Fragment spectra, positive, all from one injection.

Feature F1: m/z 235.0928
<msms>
<ion m_z="56.0500" relInt="19.6" assignment="C3H6N+"/>
<ion m_z="58.0656" relInt="4.2" assignment="C3H8N+"/>
<ion m_z="88.0394" relInt="5.9" assignment="C3H6NO2+"/>
<ion m_z="102.0551" relInt="100.0" assignment="C4H8NO2+ (piece *CCNCC(=O)O)"/>
<ion m_z="103.0586" relInt="4.6"/>
<ion m_z="114.0553" relInt="3.3"/>
<ion m_z="123.0807" relInt="5.0"/>
<ion m_z="132.0660" relInt="35.2" assignment="C5H10NO3+"/>
<ion m_z="143.0820" relInt="4.1" assignment="C6H11N2O2+ (loss of C2H4O4)"/>
<ion m_z="160.0606" relInt="36.1" assignment="C6H10NO4+ (piece *CCN(CC(=O)O)CC(=O)O)"/>
<ion m_z="177.0554" relInt="3.3"/>
<ion m_z="189.0875" relInt="23.7" assignment="C7H13N2O4+ (loss of CH2O2)"/>
<ion m_z="217.0824" relInt="17.7" assignment="C8H13N2O5+ (loss of H2O)"/>
<ion m_z="235.0927" relInt="28.7" assignment="C8H15N2O6+ precursor"/>
</msms>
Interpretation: Likely Ethylenediaminetriacetic acid, O=C(O)CNCCN(CC(=O)O)CC(=O)O (C8H14N2O6, [M+H]+). Likely class: Carboxylic acids and derivatives. Eluted at 263 s.
Chance of each structure for C8H14N2O6 [M+H]+: 71% Ethylenediaminetriacetic acid, O=C(O)CNCCN(CC(=O)O)CC(=O)O; 29% other

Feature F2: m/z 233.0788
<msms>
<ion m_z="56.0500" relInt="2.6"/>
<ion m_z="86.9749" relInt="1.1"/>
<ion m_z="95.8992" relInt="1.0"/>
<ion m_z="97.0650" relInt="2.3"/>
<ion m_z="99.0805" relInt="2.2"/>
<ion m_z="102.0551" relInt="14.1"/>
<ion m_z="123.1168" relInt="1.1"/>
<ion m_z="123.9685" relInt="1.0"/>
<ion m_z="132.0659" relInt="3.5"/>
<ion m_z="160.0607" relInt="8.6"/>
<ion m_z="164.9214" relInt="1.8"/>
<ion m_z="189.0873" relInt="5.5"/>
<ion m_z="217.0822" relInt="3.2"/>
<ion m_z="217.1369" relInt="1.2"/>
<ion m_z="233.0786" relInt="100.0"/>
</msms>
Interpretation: The ion is C11H14NaO4+. Another ion of the same compound would help confirm this. Eluted at 252 s.

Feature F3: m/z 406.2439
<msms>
<ion m_z="57.0815" relInt="4.2"/>
<ion m_z="60.0082" relInt="5.4"/>
<ion m_z="84.0818" relInt="5.4"/>
<ion m_z="95.0858" relInt="5.9" assignment="C7H11+"/>
<ion m_z="105.0593" relInt="5.4"/>
<ion m_z="107.0857" relInt="9.5" assignment="C8H11+"/>
<ion m_z="121.1015" relInt="14.6" assignment="C9H13+"/>
<ion m_z="141.0186" relInt="9.5" assignment="C6H5O4+"/>
<ion m_z="177.1642" relInt="100.0" assignment="C13H21+"/>
<ion m_z="178.1676" relInt="17.7"/>
<ion m_z="195.1750" relInt="22.0" assignment="C13H23O+"/>
<ion m_z="219.1609" relInt="7.0"/>
</msms>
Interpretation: Ion C19H36NO8+, likely [M+NH4]+ of C19H32O8; structure open. Eluted at 250 s.

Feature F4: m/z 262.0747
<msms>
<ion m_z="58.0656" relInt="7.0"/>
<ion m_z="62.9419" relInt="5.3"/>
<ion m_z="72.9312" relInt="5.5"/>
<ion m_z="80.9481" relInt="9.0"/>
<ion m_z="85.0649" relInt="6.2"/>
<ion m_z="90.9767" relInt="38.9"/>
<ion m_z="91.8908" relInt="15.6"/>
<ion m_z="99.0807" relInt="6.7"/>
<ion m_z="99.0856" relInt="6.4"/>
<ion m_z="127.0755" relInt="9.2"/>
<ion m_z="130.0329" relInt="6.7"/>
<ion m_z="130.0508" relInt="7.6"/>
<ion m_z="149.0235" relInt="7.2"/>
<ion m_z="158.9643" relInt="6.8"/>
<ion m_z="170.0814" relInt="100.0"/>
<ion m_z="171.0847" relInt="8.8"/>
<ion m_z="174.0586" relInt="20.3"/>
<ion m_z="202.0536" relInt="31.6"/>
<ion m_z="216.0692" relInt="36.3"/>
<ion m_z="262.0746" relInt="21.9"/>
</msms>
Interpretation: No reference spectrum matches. Formula: undetermined. Losses from the precursor: CH2O2 to 216.0692, C2H4O2 to 202.0536. Fragments with one fitting formula: 170.0814 C8H12NO3+, 130.0508 C5H8NO3+, 127.0755 C7H11O2+, 99.0807 C6H11O+, 85.0649 C5H9O+, 58.0656 C3H8N+. Eluted at 253 s.

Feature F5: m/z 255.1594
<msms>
<ion m_z="67.0546" relInt="3.6"/>
<ion m_z="70.0213" relInt="3.1"/>
<ion m_z="84.9242" relInt="3.1"/>
<ion m_z="84.9599" relInt="5.3"/>
<ion m_z="95.0857" relInt="13.0" assignment="C7H11+"/>
<ion m_z="97.0649" relInt="13.5" assignment="C6H9O+"/>
<ion m_z="99.0444" relInt="4.1" assignment="C5H7O2+"/>
<ion m_z="101.0599" relInt="5.3" assignment="C5H9O2+"/>
<ion m_z="104.0784" relInt="3.1"/>
<ion m_z="107.0856" relInt="4.8" assignment="C8H11+"/>
<ion m_z="109.0650" relInt="6.9" assignment="C7H9O+"/>
<ion m_z="109.1014" relInt="15.0" assignment="C8H13+"/>
<ion m_z="113.0600" relInt="5.1" assignment="C6H9O2+"/>
<ion m_z="119.0858" relInt="3.7"/>
<ion m_z="121.1016" relInt="6.4" assignment="C9H13+"/>
<ion m_z="123.0808" relInt="20.1" assignment="C8H11O+"/>
<ion m_z="135.1173" relInt="5.1" assignment="C10H15+"/>
<ion m_z="137.0967" relInt="12.8" assignment="C9H13O+"/>
<ion m_z="159.1171" relInt="9.9" assignment="C12H15+ (loss of C2H8O4)"/>
<ion m_z="167.0858" relInt="100.0" assignment="C13H11+ (loss of CH12O4)"/>
<ion m_z="168.0893" relInt="9.6"/>
<ion m_z="179.1068" relInt="11.2" assignment="C11H15O2+ (loss of C3H8O2)"/>
<ion m_z="193.1228" relInt="6.9" assignment="C12H17O2+ (loss of C2H6O2)"/>
<ion m_z="239.0641" relInt="7.0"/>
<ion m_z="239.1279" relInt="4.6" assignment="C13H19O4+ (loss of CH4)"/>
<ion m_z="239.1487" relInt="6.4"/>
<ion m_z="242.7469" relInt="3.2"/>
<ion m_z="255.1571" relInt="9.7" assignment="C14H23O4+ precursor"/>
</msms>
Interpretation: Ion C14H23O4+, likely [M+H]+ of C14H22O4; structure open. Eluted at 255 s.

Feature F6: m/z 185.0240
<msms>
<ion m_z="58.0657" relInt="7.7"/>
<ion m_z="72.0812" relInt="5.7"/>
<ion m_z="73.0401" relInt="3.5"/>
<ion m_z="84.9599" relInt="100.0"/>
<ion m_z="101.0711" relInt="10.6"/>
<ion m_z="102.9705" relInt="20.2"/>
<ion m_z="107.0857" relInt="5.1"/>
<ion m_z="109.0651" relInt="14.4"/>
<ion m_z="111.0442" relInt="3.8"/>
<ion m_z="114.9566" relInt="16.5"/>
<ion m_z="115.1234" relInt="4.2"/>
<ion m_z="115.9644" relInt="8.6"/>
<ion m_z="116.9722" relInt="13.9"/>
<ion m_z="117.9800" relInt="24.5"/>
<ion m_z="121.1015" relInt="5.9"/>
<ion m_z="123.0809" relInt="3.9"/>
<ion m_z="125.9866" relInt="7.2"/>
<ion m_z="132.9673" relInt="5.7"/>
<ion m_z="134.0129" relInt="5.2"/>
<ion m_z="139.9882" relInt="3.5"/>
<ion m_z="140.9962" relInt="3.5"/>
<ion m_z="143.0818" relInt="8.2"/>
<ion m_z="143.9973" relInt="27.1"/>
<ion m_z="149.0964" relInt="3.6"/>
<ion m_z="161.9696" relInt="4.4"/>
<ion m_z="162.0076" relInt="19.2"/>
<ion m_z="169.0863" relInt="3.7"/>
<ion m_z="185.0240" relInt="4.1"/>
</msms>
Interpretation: Reads as inorganic or metal-containing ion. Eluted at 249 s.

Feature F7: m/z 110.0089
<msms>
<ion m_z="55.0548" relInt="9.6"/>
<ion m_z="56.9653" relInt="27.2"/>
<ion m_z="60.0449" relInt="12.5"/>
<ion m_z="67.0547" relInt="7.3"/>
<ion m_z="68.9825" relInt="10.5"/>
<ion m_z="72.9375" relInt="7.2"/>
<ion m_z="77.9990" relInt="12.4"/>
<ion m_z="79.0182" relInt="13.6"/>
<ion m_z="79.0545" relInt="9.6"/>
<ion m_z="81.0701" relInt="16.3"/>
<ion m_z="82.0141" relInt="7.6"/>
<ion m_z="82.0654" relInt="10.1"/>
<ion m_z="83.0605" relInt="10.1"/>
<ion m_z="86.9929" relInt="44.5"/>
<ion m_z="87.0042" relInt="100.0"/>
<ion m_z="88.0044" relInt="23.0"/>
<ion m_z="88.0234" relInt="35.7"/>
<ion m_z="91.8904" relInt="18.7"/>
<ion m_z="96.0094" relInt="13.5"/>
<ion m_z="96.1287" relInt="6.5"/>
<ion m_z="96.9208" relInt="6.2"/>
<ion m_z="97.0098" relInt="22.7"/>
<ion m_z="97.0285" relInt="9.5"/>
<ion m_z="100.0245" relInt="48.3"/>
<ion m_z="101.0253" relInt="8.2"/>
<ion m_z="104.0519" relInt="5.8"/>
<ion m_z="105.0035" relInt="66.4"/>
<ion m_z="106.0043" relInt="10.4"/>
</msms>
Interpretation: Likely magnesium adduct ion: MgC3H4NO2+. Eluted at 248 s.

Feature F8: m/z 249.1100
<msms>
<ion m_z="54.9405" relInt="3.9"/>
<ion m_z="59.0496" relInt="5.3" assignment="C3H7O+"/>
<ion m_z="82.0095" relInt="4.6"/>
<ion m_z="127.0479" relInt="5.2"/>
<ion m_z="137.0960" relInt="5.9" assignment="C9H13O+"/>
<ion m_z="231.0994" relInt="12.6" assignment="C12H16NaO3+ (loss of H2O)"/>
<ion m_z="231.1414" relInt="6.1"/>
<ion m_z="249.1100" relInt="100.0" assignment="C12H18NaO4+ precursor"/>
</msms>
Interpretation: Ion formula probably C12H18NaO4+. Eluted at 261 s.

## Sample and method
Organism or sample type: Rattus norvegicus
Instrument: Q Exactive
Sex: female
Dataset: Nicotine Feeding Response Metabolomics
